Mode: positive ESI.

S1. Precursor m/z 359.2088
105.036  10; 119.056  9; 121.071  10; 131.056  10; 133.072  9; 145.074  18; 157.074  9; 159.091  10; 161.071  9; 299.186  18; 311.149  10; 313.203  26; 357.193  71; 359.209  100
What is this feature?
Losses from the precursor: CH2O2 to 313.203, C2H4O2 to 299.186. Tentative formulas, best first: C19H27N4O3+ (57% of fragment height). The first would be C19H26N4O3 as [M+H]+. Under C19H27N4O3+: fragment formulas: 313.203 C18H25N4O+, 311.149 C17H19N4O2+, 299.186 C17H23N4O+, 161.071 C9H9N2O+. Retention time: 3.8 min.

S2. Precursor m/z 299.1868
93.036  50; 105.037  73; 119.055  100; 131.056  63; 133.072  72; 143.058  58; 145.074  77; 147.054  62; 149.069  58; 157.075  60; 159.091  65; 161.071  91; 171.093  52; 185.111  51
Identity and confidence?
No annotation. Retention time: 3.8 min.

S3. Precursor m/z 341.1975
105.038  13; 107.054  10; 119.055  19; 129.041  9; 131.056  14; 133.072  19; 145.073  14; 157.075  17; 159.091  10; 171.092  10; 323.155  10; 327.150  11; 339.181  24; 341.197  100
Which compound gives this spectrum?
Unknown. Retention time: 3.8 min.

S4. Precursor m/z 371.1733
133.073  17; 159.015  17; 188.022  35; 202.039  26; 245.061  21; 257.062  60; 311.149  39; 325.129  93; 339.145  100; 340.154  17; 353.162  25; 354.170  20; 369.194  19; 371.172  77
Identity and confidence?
Losses from the precursor: H2O to 353.162. Retention time: 3.9 min.

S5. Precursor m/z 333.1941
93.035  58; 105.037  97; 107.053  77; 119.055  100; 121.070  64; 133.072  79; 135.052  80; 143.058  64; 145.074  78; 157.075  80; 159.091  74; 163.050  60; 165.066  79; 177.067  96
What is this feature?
No confident match or formula. Retention time: 3.9 min.

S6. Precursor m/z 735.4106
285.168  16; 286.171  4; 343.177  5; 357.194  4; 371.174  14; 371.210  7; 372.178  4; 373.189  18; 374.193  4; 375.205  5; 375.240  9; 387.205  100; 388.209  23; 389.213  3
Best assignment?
Tentative formulas, best first: C35H63N2O12S+ (97% of fragment height). Retention time: 3.9 min.

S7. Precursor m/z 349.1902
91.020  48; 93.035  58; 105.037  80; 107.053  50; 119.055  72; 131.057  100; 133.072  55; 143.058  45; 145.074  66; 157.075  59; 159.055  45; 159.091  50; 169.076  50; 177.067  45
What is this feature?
Fragments with one fitting formula: 169.076 C11H9N2+. Retention time: 4.0 min.

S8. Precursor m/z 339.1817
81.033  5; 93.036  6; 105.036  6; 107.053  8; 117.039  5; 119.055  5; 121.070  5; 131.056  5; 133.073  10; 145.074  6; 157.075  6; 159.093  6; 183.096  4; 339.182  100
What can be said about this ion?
No annotation. Retention time: 4.0 min.

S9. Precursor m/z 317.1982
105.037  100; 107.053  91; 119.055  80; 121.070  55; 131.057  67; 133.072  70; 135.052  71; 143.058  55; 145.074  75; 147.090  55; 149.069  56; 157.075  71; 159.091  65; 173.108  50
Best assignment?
Not annotated. Retention time: 4.0 min.

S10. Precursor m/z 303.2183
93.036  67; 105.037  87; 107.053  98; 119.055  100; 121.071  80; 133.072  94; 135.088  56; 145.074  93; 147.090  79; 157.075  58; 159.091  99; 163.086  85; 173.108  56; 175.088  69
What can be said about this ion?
Not annotated. Retention time: 4.1 min.

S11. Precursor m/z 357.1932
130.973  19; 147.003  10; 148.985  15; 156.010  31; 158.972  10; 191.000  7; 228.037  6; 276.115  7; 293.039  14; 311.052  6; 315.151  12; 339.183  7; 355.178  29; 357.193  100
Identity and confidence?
Probably not a sample metabolite as such: iron adduct ion, FeC15H36NO3Na+. (p = 0.74). Retention time: 4.2 min.

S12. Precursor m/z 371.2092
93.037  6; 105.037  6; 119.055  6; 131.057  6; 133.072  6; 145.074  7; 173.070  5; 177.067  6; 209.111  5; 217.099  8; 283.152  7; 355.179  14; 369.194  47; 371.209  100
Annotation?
No confident match or formula. Retention time: 4.3 min.

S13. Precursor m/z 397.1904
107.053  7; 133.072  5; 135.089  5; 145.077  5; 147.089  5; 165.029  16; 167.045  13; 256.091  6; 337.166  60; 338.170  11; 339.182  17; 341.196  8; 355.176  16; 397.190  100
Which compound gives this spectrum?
Unknown. Retention time: 4.3 min.

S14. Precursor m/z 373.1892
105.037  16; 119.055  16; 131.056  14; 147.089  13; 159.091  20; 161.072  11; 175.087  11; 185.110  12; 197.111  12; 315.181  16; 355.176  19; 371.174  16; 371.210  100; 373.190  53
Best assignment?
No annotation. Retention time: 4.3 min.

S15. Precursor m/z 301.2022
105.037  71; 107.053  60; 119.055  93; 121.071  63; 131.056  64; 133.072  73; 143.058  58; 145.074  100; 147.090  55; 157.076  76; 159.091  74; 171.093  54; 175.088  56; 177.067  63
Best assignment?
Fragments with one fitting formula: 157.076 C10H9N2+. Retention time: 4.3 min.

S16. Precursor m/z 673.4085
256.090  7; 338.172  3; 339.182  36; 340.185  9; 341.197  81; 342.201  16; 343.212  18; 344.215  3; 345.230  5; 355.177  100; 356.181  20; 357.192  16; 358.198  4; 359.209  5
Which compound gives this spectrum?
Tentative composition C40H58NaO7+. Another ion of the same compound would help confirm this. Retention time: 4.3 min.

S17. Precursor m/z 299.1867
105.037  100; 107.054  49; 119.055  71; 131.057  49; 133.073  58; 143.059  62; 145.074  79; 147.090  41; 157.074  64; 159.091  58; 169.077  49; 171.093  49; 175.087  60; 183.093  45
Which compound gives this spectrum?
Unassigned. Retention time: 4.4 min.

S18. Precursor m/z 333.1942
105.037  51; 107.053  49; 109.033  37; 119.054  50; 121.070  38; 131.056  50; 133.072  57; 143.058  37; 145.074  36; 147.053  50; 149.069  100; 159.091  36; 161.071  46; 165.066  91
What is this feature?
No confident match or formula. Retention time: 4.4 min.

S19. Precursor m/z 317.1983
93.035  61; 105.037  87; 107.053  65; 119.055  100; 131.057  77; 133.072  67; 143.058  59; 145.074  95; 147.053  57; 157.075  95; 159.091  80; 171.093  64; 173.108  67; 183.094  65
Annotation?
Not annotated. Retention time: 4.4 min.

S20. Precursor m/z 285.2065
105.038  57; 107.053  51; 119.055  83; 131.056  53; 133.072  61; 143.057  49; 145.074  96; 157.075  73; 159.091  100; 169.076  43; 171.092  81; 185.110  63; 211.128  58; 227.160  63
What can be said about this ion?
No confident match or formula. Retention time: 4.4 min.

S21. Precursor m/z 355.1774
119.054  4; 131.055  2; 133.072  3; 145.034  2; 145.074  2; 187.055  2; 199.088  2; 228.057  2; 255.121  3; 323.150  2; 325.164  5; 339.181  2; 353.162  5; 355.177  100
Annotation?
Losses from the precursor: CH4O to 323.150. Retention time: 4.4 min.

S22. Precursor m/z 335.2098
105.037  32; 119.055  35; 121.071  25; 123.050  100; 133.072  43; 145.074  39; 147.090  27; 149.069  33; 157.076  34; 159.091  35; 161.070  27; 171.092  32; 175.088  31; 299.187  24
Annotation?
Losses from the precursor: 2 H2O to 299.187. Fragments with one fitting formula: 157.076 C10H9N2+. Retention time: 4.5 min.

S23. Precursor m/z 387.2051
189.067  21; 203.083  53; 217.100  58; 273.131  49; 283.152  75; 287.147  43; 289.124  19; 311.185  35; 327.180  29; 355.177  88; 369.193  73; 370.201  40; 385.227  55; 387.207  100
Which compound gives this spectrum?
Losses from the precursor: H2O to 369.193, CH4O to 355.177. Retention time: 4.5 min.

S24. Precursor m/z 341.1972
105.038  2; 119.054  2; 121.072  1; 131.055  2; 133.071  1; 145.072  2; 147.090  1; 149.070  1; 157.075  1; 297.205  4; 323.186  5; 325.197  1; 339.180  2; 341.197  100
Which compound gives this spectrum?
Tentative composition C18H29O6+. Possibly formed in the source. Retention time: 4.6 min.

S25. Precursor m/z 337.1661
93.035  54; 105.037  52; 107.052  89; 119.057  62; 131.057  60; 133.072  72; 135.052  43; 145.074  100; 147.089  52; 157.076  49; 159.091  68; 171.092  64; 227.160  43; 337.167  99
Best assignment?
Fragments with one fitting formula: 157.076 C10H9N2+. Retention time: 4.6 min.

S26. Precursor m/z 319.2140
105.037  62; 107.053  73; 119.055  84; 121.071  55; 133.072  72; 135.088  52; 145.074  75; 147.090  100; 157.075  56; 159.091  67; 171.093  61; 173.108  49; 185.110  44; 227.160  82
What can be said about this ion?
No annotation. Retention time: 4.6 min.

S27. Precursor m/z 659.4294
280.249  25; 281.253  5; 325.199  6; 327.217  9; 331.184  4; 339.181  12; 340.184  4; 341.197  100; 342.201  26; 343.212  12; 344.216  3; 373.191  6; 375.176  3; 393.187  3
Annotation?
Tentative composition C40H60NaO6+. Another ion of the same compound would help confirm this. Retention time: 4.7 min.

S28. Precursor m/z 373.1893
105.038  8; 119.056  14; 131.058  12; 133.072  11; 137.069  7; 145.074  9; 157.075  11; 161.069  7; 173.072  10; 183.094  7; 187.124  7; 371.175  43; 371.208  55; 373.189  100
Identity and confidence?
No confident match or formula. Retention time: 4.7 min.

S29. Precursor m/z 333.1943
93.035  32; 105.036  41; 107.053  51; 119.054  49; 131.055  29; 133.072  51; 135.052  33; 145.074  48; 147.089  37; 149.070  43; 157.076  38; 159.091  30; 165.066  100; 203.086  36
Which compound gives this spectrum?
Fragments with one fitting formula: 157.076 C10H9N2+. Retention time: 4.7 min.

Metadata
Organism: Sarcophyton glaucum
Mass spectrometer: maXis
Study design: Crude extracts of Sarcophyton soft corals collected around Palau were profiled by LC-MS/MS to explore cembranoid diterpene chemistry. Samples cover two species and genetic clades from several reef sites, alongside reference cembranoid standards and blanks.
Setting: Turtle Cove
Material: soft coral crude extract
Extract: dichloromethane-methanol (1:1)
Method: C18 reverse phase, ESI positive, maXis
Strain: S. glaucum clade D
Latitude and longitude as deposited: 7.08 N, 134.26 E
Dataset: Sarcophyton coral samples from Palau
